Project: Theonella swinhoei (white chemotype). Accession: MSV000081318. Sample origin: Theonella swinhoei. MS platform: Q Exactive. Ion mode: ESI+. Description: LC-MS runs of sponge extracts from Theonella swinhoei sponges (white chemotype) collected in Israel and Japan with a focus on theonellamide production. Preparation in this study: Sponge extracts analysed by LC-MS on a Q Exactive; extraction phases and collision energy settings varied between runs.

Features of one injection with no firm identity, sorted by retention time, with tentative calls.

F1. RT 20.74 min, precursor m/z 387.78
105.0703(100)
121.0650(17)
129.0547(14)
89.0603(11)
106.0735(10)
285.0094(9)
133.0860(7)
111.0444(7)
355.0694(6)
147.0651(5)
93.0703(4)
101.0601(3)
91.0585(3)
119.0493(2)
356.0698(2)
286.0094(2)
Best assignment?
Reads as siloxane background ion. A better scan would help confirm this. Estimated probability 0.93.

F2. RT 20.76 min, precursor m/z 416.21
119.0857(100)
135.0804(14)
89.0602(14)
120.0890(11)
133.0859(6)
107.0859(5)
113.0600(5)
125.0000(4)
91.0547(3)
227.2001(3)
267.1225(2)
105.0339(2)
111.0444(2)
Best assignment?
Low-mass fragments fit 119.0857 C9H11+, 107.0859 C8H11+, 89.0602 C4H9O2+.

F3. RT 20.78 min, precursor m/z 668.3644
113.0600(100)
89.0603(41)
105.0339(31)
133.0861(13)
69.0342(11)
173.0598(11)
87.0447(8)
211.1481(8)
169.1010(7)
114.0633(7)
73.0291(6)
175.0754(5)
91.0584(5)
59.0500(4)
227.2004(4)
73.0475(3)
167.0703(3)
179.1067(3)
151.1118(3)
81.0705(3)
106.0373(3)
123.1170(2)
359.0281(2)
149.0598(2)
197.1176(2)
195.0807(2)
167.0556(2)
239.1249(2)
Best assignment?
Low-mass fragments fit 113.0600 C6H9O2+, 89.0603 C4H9O2+, 87.0447 C4H7O2+, 73.0291 C3H5O2+, 69.0342 C4H5O+. Often a marker: 89.0603 (polyethylene glycol unit); isomers are possible.
